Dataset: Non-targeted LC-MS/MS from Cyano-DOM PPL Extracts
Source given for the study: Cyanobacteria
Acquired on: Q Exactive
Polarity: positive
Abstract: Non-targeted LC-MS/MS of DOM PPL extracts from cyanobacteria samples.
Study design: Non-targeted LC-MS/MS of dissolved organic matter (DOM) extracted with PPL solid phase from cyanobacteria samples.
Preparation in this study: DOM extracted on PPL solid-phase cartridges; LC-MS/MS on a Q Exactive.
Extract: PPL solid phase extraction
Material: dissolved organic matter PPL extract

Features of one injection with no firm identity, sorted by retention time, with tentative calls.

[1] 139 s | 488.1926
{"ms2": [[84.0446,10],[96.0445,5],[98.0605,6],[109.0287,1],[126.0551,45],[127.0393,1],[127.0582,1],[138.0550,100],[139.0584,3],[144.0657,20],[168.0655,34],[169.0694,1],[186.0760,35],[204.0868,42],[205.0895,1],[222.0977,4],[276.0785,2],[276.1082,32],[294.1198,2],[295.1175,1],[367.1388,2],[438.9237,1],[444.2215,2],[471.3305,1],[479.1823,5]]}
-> Low-mass fragments fit 144.0657 C6H10NO3+, 84.0446 C4H6NO+. Formula candidates: C25H30NO9+ 0.43; C22H34NO9S+ 0.09.

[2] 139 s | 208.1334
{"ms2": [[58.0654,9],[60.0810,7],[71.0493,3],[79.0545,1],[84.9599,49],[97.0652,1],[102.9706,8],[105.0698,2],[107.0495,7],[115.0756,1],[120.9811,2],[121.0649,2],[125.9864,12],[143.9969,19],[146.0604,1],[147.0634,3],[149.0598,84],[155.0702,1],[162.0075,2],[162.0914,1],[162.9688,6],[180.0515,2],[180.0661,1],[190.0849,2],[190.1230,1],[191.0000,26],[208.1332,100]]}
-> Ion formula probably C12H18NO2+. This scan alone may not settle the call.

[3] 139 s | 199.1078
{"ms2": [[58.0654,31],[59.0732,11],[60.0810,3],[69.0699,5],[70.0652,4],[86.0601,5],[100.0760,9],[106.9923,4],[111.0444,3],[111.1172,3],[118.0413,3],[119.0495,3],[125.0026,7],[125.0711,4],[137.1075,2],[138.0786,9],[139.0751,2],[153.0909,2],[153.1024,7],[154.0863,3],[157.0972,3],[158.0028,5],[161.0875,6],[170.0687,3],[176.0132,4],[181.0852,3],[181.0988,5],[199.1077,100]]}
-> [M+H]+ of C9H14N2O3; best candidate, uncertain: Metharbital, CCC1(CC)C(=O)NC(=O)N(C)C1=O. Estimated probability 0.66.
Ranked candidates for C9H14N2O3 [M+H]+: Metharbital, CCC1(CC)C(=O)NC(=O)N(C)C1=O (0.66); CCC1NC(=O)C2(O)CCCN2C1=O (in silico) (0.03); other (0.31)
Assigned peaks: 199.1077 precursor; 157.0972 C7H13N2O2+; 154.0863 C8H12NO2+; 153.1024 C8H13N2O+; 139.0751 C8H11O2+; 138.0786 C7H10N2O+•; 137.1075 C8H13N2+; 125.0711 C6H9N2O+; 119.0495 C8H7O+; 118.0413 C8H6O+•; 111.1172 C8H15+; 111.0444 C6H7O2+; 100.0760 C5H10NO+; 86.0601 C4H8NO+; 70.0652 C4H8N+; 69.0699 C5H9+; 60.0810 C3H10N+; 58.0654 C3H8N+

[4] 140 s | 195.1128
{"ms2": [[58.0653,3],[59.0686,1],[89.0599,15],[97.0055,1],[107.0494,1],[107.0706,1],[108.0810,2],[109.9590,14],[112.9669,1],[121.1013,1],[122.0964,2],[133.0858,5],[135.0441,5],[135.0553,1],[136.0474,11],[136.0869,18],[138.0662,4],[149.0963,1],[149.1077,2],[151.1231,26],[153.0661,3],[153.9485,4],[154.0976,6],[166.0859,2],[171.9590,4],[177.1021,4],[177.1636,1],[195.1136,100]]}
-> Ion formula probably C10H15N2O2+. This scan alone may not settle the call.

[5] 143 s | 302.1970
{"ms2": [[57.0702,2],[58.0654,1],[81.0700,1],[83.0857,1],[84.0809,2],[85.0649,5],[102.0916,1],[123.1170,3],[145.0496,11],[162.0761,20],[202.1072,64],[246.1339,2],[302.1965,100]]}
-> Likely CC1(C)CC(O)CC(C)(C)N1CCOC(=O)CCC(=O)O (C15H27NO5, [M+H]+). Estimated probability 0.73.
Ranked candidates for C15H27NO5 [M+H]+: CC1(C)CC(O)CC(C)(C)N1CCOC(=O)CCC(=O)O (0.73); other (0.27)
Assigned peaks: 302.1965 precursor; 202.1072 C9H16NO4+; 162.0761 C6H12NO4+; 145.0496 C6H9O4+ from *CCOC(=O)CCC(=O)O; 123.1170 C9H15+; 85.0649 C5H9O+

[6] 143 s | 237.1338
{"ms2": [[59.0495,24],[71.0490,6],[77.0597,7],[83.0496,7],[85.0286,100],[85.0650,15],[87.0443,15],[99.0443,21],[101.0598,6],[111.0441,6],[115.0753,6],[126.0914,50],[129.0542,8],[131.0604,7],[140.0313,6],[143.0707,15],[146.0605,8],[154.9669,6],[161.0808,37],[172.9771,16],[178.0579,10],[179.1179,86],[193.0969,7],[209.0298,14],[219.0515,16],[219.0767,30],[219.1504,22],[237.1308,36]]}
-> Ion formula probably C10H21O6+. The call may need more than this one scan.

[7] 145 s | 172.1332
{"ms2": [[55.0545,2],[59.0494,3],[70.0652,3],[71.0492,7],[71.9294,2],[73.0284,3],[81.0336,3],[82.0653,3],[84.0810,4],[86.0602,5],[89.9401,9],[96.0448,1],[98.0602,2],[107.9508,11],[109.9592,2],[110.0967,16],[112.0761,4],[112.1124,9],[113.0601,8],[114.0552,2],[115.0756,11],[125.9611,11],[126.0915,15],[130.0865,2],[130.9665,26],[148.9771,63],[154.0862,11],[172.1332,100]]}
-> Likely formula C9H17NO2 ([M+H]+, ion C9H18NO2+).

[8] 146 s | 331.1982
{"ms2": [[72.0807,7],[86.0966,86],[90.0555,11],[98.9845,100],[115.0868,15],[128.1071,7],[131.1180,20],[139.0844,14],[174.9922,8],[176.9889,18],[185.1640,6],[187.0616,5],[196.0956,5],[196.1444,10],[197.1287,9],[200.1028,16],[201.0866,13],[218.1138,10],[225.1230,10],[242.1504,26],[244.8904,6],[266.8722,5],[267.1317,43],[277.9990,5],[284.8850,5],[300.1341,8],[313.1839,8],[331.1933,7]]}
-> Likely formula C14H26N4O5 ([M+H]+, ion C14H27N4O5+). Estimated probability 0.96.
Assigned peaks: 242.1504 C11H20N3O3+; 225.1230 C11H17N2O3+; 218.1138 C8H16N3O4+; 201.0866 C8H13N2O4+; 200.1028 C8H14N3O3+; 197.1287 C10H17N2O2+; 196.1444 C10H18N3O+; 185.1640 C10H21N2O+; 131.1180 C6H15N2O+; 128.1071 C7H14NO+; 115.0868 C5H11N2O+; 90.0555 C3H8NO2+; 86.0966 C5H12N+; 72.0807 C4H10N+

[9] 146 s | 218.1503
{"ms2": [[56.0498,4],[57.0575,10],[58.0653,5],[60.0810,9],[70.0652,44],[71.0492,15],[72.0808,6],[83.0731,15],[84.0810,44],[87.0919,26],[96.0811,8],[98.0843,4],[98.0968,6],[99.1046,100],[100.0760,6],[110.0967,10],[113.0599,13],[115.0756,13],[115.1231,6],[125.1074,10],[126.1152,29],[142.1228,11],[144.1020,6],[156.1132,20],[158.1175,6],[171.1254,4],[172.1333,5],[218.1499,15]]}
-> Ion formula probably C9H20N3O3+. Estimated probability 0.55.
Assigned peaks: 218.1499 precursor; 156.1132 C7H14N3O+; 144.1020 C7H14NO2+; 142.1228 C8H16NO+; 125.1074 C7H13N2+; 115.1231 C6H15N2+; 115.0756 C6H11O2+; 113.0599 C6H9O2+; 110.0967 C7H12N+; 100.0760 C5H10NO+; 98.0968 C6H12N+; 96.0811 C6H10N+; 87.0919 C4H11N2+; 84.0810 C5H10N+; 72.0808 C4H10N+; 71.0492 C4H7O+; 70.0652 C4H8N+; 60.0810 C3H10N+; 58.0653 C3H8N+; 56.0498 C3H6N+

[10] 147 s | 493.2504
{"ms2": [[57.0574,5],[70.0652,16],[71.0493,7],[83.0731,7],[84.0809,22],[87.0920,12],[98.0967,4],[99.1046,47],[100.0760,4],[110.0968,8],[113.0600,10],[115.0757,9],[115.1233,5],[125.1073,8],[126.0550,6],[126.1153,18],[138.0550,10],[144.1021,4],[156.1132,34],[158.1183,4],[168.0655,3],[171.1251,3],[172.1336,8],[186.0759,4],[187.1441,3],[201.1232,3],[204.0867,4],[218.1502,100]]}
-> Low-mass fragments fit 125.1073 C7H13N2+, 115.1233 C6H15N2+, 110.0968 C7H12N+, 87.0920 C4H11N2+, 84.0809 C5H10N+, 70.0652 C4H8N+.

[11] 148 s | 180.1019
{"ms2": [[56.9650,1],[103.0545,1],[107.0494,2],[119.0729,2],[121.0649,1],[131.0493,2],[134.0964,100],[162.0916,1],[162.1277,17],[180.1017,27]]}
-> [M+H]+ of C10H13NO2; best candidate, uncertain: N-Methylphenylalanine, CNC(Cc1ccccc1)C(=O)O. Estimated probability 0.59.
Ranked candidates for C10H13NO2 [M+H]+: N-Methylphenylalanine, CNC(Cc1ccccc1)C(=O)O (0.59); other (0.41)
Assigned peaks: 180.1017 precursor; 134.0964 C9H12N+

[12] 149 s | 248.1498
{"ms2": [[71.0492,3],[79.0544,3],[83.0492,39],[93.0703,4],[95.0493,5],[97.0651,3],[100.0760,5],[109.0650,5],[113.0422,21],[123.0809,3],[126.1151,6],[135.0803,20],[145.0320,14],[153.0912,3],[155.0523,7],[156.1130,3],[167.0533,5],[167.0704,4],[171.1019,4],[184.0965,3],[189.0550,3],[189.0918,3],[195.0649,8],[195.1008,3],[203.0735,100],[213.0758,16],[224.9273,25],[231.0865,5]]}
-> Ion formula probably C11H22NO5+. Much of the strong signal is not assigned to this ion.

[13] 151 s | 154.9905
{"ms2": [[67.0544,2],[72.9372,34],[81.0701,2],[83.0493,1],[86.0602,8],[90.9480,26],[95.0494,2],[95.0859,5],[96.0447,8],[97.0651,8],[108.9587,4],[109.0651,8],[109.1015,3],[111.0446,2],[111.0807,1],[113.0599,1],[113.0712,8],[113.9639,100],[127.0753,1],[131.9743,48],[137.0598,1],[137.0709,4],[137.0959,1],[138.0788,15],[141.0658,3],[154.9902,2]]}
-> Reads as inorganic or metal-containing ion. Estimated probability 0.80.

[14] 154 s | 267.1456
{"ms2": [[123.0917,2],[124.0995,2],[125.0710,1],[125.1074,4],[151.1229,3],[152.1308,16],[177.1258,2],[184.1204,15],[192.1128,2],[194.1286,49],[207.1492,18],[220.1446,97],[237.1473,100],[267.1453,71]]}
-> Formula candidates: C12H19N4O3+ 0.61. Top candidate: [M+H]+ of C12H18N4O3.

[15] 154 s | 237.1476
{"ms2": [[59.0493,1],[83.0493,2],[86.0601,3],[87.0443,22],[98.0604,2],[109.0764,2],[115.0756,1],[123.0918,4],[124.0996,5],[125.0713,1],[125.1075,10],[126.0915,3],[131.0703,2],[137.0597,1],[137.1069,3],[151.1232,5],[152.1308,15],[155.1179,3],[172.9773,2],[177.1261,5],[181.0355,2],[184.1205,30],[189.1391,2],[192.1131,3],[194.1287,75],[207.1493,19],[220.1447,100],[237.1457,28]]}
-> Low-mass fragments fit 87.0443 C4H7O2+.

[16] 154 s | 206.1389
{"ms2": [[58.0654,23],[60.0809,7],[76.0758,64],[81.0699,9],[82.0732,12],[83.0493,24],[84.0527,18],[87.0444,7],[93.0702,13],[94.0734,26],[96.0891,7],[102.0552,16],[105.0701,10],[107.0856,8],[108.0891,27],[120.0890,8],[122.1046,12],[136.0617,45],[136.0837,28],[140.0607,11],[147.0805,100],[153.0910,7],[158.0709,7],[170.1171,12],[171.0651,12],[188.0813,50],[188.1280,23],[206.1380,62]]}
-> Composition C9H20NO4+; not identified further.

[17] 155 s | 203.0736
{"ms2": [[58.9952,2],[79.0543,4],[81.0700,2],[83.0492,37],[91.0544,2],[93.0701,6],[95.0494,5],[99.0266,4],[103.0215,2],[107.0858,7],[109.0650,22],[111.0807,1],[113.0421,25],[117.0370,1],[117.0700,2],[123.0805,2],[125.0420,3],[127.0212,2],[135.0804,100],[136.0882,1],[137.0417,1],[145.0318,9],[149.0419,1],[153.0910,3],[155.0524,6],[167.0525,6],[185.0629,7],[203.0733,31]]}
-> Formula candidates: C9H15O3S+ 0.86. Under C9H15O3S+: main product ions: 185.0629 C9H13O2S+, 167.0525 C9H11OS+, 155.0524 C8H11OS+, 145.0318 C6H9O2S+, 135.0804 C9H11O+, 113.0421 C6H9S+, 109.0650 C7H9O+, 107.0858 C8H11+, 95.0494 C6H7O+, 93.0701 C7H9+, 83.0492 C5H7O+, 79.0543 C6H7+.

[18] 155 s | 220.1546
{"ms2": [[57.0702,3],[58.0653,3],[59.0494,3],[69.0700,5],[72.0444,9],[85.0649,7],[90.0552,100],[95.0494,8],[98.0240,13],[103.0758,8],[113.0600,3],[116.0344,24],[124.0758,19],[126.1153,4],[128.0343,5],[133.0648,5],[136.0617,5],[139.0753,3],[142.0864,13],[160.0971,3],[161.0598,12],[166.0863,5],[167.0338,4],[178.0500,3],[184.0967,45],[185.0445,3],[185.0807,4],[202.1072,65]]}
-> Likely formula C10H21NO4 ([M+H]+, ion C10H22NO4+). This scan alone may not settle the call. Estimated probability 0.79.
Assigned peaks: 142.0864 C7H12NO2+; 136.0617 C4H10NO4+; 124.0758 C7H10NO+; 116.0344 C4H6NO3+; 103.0758 C5H11O2+; 98.0240 C4H4NO2+; 95.0494 C6H7O+; 90.0552 C3H8NO2+; 85.0649 C5H9O+; 72.0444 C3H6NO+; 69.0700 C5H9+

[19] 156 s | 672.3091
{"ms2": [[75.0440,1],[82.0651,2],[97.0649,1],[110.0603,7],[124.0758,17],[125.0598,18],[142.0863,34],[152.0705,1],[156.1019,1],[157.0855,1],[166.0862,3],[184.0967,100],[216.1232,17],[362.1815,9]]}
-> Likely formula C28H49NO17 ([M+H]+, ion C28H50NO17+). Estimated probability 0.87.
Assigned peaks: 362.1815 C16H28NO8+; 216.1232 C10H18NO4+; 184.0967 C9H14NO3+; 142.0863 C7H12NO2+; 125.0598 C7H9O2+; 124.0758 C7H10NO+; 110.0603 C6H8NO+
